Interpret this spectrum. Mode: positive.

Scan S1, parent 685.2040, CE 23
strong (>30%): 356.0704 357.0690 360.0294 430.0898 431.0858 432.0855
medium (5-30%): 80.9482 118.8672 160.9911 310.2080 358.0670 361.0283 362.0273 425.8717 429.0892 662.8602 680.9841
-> Not annotated. Retention 24.3 min.

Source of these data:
Sample origin: Homo sapiens
Acquired on: Thermo Orbitrap Exploris 240
Preparation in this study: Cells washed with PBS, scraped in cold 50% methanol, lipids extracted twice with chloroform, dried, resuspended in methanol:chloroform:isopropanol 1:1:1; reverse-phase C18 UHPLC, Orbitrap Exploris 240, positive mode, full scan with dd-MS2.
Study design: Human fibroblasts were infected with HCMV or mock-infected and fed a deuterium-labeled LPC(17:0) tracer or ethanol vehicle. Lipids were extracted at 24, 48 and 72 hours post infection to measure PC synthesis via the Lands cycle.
Sample metadata: treatment: HCMV infection (TB40/E-GFP); strain: HFF-hTERT fibroblasts; material: cultured fibroblast cells; time: 48 hours post infection
Dataset: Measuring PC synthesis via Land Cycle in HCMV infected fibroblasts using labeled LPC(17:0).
